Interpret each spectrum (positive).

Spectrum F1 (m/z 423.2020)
167.0697 (100, C9H11O3+), 193.0851 (26, C11H13O3+), 168.0772 (17, C9H12O3+•), 133.0723 (16), 163.0745 (14, C10H11O2+), 224.0778 (14), 306.0952 (14), 347.9619 (14), 387.1801 (14, C22H27O6+), 421.2275 (13), 181.0855 (13, C10H13O3+), 181.0034 (12), 230.1160 (12), 157.0621 (12)
Call: Ion C22H31O8+, likely [M+H]+ of C22H30O8; structure open. (p = 0.72). It comes off at 2.9 min.
Possible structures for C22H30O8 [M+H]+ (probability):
0.29 5,5'-Dimethoxysecoisolariciresinol, COc1cc(CC(CO)C(CO)Cc2cc(OC)c(O)c(OC)c2)cc(OC)c1O
0.71 other

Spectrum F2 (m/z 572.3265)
474.3593 (100, C29H48NO4+), 554.3116 (72, C29H48NO7S+), 475.3548 (37), 555.3088 (26), 181.0519 (16), 456.3480 (16, C26H50NO3S+), 151.0389 (12, C8H7O3+), 570.3478 (12), 365.1364 (11), 337.1086 (10), 387.0935 (9), 378.0185 (9), 121.1012 (8, C9H13+), 363.0820 (8)
Call: Ion formula probably C29H50NO8S+. (p = 0.58). It comes off at 2.9 min.

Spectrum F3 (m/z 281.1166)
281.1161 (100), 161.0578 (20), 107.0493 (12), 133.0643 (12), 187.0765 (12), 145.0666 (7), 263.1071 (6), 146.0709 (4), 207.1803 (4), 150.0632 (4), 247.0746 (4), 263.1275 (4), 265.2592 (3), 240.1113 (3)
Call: Ion formula C18H17O3+; adduct and structure open. It comes off at 2.9 min.

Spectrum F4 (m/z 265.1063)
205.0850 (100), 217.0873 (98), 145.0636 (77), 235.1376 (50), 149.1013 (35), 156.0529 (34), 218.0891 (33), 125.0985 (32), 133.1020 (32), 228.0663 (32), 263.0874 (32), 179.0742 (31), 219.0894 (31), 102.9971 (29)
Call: Ion formula probably C14H17O5+. It comes off at 2.9 min.

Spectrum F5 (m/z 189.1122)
189.1126 (100, precursor), 125.0962 (26, C8H13O+), 171.1012 (20, C9H15O3+), 97.1007 (14, C7H13+), 143.1057 (5, C8H15O2+), 153.0863 (4), 146.9750 (4), 143.9631 (4), 159.0336 (3), 157.0019 (3), 168.0854 (3), 117.0736 (3), 105.0685 (2), 111.0676 (2)
Call: Tentatively Azelaic acid, O=C(O)CCCCCCCC(=O)O (C9H16O4, [M+H]+). Likely class: Fatty Acyls. A better scan would help confirm this. (p = 0.64). It comes off at 3.0 min.
Possible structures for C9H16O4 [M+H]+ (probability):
0.64 Azelaic acid, O=C(O)CCCCCCCC(=O)O
0.36 other

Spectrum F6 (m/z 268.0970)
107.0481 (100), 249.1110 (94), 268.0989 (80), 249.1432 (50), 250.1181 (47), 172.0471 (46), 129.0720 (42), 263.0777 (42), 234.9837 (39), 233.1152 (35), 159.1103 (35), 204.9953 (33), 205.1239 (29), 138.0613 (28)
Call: Ion formula probably C16H14NO3+. A better scan would help confirm this. It comes off at 3.0 min.

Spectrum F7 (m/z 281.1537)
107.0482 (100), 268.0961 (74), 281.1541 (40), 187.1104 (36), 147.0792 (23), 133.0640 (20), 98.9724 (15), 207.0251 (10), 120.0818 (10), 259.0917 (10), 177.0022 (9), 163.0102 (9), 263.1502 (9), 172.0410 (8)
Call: Ion formula C19H21O2+; adduct and structure open. A better scan would help confirm this. It comes off at 3.0 min.

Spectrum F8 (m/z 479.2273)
107.0498 (100, C7H7O+), 281.1544 (32, C19H21O2+), 187.1103 (28), 133.0649 (18, C9H9O+), 299.1627 (14, C19H23O3+), 147.0816 (13), 137.0559 (11), 121.0621 (11), 275.0920 (9, C15H15O5+), 149.0604 (9, C9H9O2+), 145.0665 (8), 477.2363 (7), 305.1539 (7), 188.1179 (7)
Call: Ion C25H35O9+, likely [M+H]+ of C25H34O9; structure open. (p = 0.82). It comes off at 3.0 min.
Possible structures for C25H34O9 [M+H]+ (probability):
0.20 OCC1OC(OC(CCc2ccc(O)cc2)CC(O)CCc2ccc(O)cc2)C(O)C(O)C1O
0.09 OCC1OC(OC(CCCCc2ccc(O)c(O)c2)CCc2ccc(O)cc2)C(O)C(O)C1O
0.71 other

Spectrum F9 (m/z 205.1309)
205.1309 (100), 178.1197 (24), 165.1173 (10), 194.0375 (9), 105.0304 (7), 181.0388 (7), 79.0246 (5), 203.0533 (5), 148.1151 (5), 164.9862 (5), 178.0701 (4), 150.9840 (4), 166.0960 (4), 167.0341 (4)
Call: Ion formula C10H18N2NaO+; adduct and structure open. A better scan would help confirm this. It comes off at 3.1 min.

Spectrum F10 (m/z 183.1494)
156.1371 (100, C9H18NO+), 183.1483 (48, precursor), 159.9652 (10), 155.1070 (8), 161.0998 (8), 140.1729 (7), 150.0667 (7), 98.9754 (6), 141.0476 (5), 164.0710 (5), 109.1011 (5, C8H13+), 136.0919 (5), 140.0445 (5), 154.9376 (4)
Call: Ion C10H19N2O+, likely [M+H]+ of C10H18N2O; structure open. A better scan would help confirm this. (p = 0.91). It comes off at 3.1 min.

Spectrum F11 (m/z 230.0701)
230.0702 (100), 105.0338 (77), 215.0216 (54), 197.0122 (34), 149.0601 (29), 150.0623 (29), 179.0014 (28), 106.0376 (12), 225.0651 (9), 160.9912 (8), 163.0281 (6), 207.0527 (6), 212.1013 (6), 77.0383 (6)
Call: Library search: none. No formula scored well. Low-mass fragments fit 77.0383 C6H5+. It comes off at 3.1 min.

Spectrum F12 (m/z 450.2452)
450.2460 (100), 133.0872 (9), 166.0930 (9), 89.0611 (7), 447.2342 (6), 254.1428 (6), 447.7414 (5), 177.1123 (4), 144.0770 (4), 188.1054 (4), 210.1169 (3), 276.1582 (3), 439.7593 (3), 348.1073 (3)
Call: Ion formula probably C22H37NNaO7+. This ion alone may not settle the call. It comes off at 3.2 min.

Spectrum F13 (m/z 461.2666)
251.1612 (100, C10H23N2O5+), 233.0802 (50, C13H13O4+), 89.0613 (44), 133.0862 (42), 177.1121 (33), 221.1436 (18), 144.0783 (14), 232.1128 (13, C17H14N+), 249.1459 (11), 454.2230 (10), 299.0531 (9), 87.0434 (9, C4H7O2+), 219.1204 (8), 234.0702 (8)
Call: Ion formula probably C25H37N2O6+. A better scan would help confirm this. (p = 0.69). It comes off at 3.2 min.

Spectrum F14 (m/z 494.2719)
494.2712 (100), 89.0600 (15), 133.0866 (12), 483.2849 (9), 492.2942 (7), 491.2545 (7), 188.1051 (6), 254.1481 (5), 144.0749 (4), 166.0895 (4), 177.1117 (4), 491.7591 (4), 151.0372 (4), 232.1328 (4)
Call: Ion formula C24H41NNaO8+; adduct and structure open. This ion alone may not settle the call. It comes off at 3.2 min.

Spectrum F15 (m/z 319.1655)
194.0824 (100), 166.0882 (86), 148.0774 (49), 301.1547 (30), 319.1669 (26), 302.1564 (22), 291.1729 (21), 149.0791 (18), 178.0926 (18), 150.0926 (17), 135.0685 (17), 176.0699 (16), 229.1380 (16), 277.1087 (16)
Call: Ion C17H23N2O4+, likely [M+H]+ of C17H22N2O4; structure open. Much of the strong signal is not assigned to this ion. It comes off at 3.3 min.

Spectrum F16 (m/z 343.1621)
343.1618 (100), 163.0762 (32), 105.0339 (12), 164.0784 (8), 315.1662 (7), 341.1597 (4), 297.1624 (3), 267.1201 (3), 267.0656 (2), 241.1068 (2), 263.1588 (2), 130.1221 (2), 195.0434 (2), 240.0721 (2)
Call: Ion formula probably C17H24N2NaO4+. It comes off at 3.3 min.

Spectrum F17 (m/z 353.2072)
164.0706 (100, C9H10NO2+), 182.0807 (85, C9H12NO3+), 351.2171 (41), 136.0747 (30, C8H10NO+), 183.0827 (23), 351.1731 (21), 332.3271 (8), 160.9887 (7), 335.1439 (7), 83.0851 (6, C6H11+), 198.1296 (6), 124.0763 (6, C7H10NO+), 203.0382 (6), 312.0348 (6)
Call: Ion formula probably C18H29N2O5+. (p = 0.89). It comes off at 3.3 min.
Possible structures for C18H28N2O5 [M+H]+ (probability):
0.14 CC(C)(C)OC(=O)NC(C=CC(=O)OC1CCC1)CC1CCNC1=O
0.86 other

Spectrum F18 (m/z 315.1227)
149.0591 (100, C9H9O2+), 123.0437 (31, C7H7O2+), 297.1107 (28, C18H17O4+), 150.0623 (10), 298.1151 (6), 107.0497 (6, C7H7O+), 159.0799 (5, C11H11O+), 315.1230 (4, precursor), 105.0320 (4)
Call: Ion C18H19O5+, likely [M+H]+ of C18H18O5; structure open. Likely class: Furanoid lignans. (p = 0.96). It comes off at 3.4 min.
Possible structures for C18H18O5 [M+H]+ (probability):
0.23 4-Hydroxyenterolactone, O=C1OCC(Cc2cccc(O)c2)C1Cc1ccc(O)c(O)c1
0.20 4'-Hydroxyenterolactone, O=C1OCC(Cc2ccc(O)c(O)c2)C1Cc1cccc(O)c1
0.06 5-Hydroxyenterolactone, O=C1OCC(Cc2cccc(O)c2)C1Cc1cc(O)cc(O)c1
0.05 2'-Hydroxyenterolactone, O=C1OCC(Cc2cccc(O)c2O)C1Cc1cccc(O)c1
0.46 other

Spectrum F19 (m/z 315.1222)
149.0592 (100, C9H9O2+), 123.0442 (52, C7H7O2+), 297.1122 (51, C18H17O4+), 298.1159 (12), 150.0610 (9), 107.0495 (7, C7H7O+), 159.0794 (6, C11H11O+), 105.0350 (6), 315.1239 (5, precursor), 279.0997 (4, C18H15O3+)
Call: Ion C18H19O5+, likely [M+H]+ of C18H18O5; structure open. Likely class: Furanoid lignans. (p = 0.95). It comes off at 3.4 min.
Possible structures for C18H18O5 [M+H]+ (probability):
0.23 4-Hydroxyenterolactone, O=C1OCC(Cc2cccc(O)c2)C1Cc1ccc(O)c(O)c1
0.20 4'-Hydroxyenterolactone, O=C1OCC(Cc2ccc(O)c(O)c2)C1Cc1cccc(O)c1
0.06 5-Hydroxyenterolactone, O=C1OCC(Cc2cccc(O)c2)C1Cc1cc(O)cc(O)c1
0.05 2'-Hydroxyenterolactone, O=C1OCC(Cc2cccc(O)c2O)C1Cc1cccc(O)c1
0.46 other

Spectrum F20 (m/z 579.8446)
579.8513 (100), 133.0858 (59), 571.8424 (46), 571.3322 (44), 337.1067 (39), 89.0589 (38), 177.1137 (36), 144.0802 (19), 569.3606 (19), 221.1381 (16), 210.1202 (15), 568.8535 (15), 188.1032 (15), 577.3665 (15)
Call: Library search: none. No formula scored well. Low-mass fragments fit 144.0802 C10H10N+, 89.0589 C4H9O2+. It comes off at 3.4 min.

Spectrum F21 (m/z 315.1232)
123.0437 (100, C7H7O2+), 149.0591 (99, C9H9O2+), 124.0475 (13), 315.1240 (12, precursor), 150.0633 (10), 159.0793 (7, C11H11O+), 187.0732 (6), 297.1108 (6, C18H17O4+), 133.0657 (6), 193.0838 (5), 205.0859 (5, C12H13O3+), 107.0483 (5, C7H7O+)
Call: Ion C18H19O5+, likely [M+H]+ of C18H18O5; structure open. Likely class: Furanoid lignans. (p = 0.97). It comes off at 3.4 min.
Possible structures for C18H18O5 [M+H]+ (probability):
0.06 6'-Hydroxyenterolactone, O=C1OCC(Cc2cc(O)ccc2O)C1Cc1cccc(O)c1
0.05 4-Hydroxyenterolactone, O=C1OCC(Cc2cccc(O)c2)C1Cc1ccc(O)c(O)c1
0.05 2'-Hydroxyenterolactone, O=C1OCC(Cc2cccc(O)c2O)C1Cc1cccc(O)c1
0.04 4'-Hydroxyenterolactone, O=C1OCC(Cc2ccc(O)c(O)c2)C1Cc1cccc(O)c1
0.80 other

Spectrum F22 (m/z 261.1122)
261.1115 (100, precursor), 149.0586 (69, C9H9O2+), 132.0572 (16, C9H8O+•), 131.0501 (15), 121.0643 (14, C8H9O+), 104.0640 (10), 200.0865 (9), 141.0726 (8), 243.1049 (7), 150.0610 (7), 145.0686 (6), 173.0834 (6), 113.0586 (5, C6H9O2+), 115.0464 (5)
Call: Ion formula probably C15H17O4+. (p = 0.82). It comes off at 3.4 min.

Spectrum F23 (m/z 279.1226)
149.0596 (100, C9H9O2+), 261.1110 (54, C15H17O4+), 279.1210 (47, precursor), 262.1172 (13), 131.0493 (8, C9H7O+), 150.0620 (6), 105.0718 (5), 151.0734 (4)
Call: Ion formula C15H19O5+; adduct and structure open. A better scan would help confirm this. (p = 0.97). It comes off at 3.4 min.

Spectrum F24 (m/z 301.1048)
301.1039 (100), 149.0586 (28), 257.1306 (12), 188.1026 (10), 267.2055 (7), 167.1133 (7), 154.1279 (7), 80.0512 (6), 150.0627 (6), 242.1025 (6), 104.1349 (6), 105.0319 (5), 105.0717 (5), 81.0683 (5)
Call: Ion formula C15H18NaO5+; adduct and structure open. This ion alone may not settle the call. It comes off at 3.4 min.

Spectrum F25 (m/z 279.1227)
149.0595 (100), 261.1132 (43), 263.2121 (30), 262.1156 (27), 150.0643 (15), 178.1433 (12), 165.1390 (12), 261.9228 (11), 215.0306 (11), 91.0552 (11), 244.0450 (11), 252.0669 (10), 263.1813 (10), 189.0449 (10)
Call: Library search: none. No formula scored well. It comes off at 3.5 min.

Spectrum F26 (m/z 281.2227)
281.2225 (100, precursor), 263.2124 (25, C16H27N2O+), 235.2174 (6, C15H27N2+), 264.2153 (5), 152.1330 (3), 165.1392 (2, C10H17N2+), 107.0478 (1), 153.1440 (1), 191.1620 (1)
Call: Ion formula C16H29N2O2+; adduct and structure open. A better scan would help confirm this. (p = 0.95). It comes off at 3.5 min.

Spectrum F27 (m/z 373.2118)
373.2109 (100, precursor), 157.0608 (93, C6H9N2O3+), 119.0850 (26, C9H11+), 111.0539 (21), 371.1541 (7), 158.0638 (4), 117.0654 (4, C4H9N2O2+)
Call: Ion formula probably C21H29N2O4+. A better scan would help confirm this. (p = 0.77). It comes off at 3.5 min.

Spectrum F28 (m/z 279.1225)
149.0598 (100, C9H9O2+), 279.1238 (68, precursor), 261.1133 (59, C15H17O4+), 150.0606 (13), 131.0487 (11, C9H7O+), 262.1140 (11), 113.0605 (8, C6H9O2+), 132.0533 (6), 263.2134 (5), 121.0650 (4, C8H9O+), 105.0367 (4)
Call: Ion formula C15H19O5+; adduct and structure open. A better scan would help confirm this. (p = 0.96). It comes off at 3.5 min.

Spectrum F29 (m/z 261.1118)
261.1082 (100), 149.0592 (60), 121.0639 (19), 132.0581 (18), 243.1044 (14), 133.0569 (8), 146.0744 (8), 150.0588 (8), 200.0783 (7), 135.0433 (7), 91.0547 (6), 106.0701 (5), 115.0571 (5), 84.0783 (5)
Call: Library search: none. No formula scored well. Low-mass fragments fit 91.0547 C7H7+. It comes off at 3.5 min.

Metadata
Organism: Homo sapiens
Instrument: maXis
Material: feces
Data set: Danone fermentation study
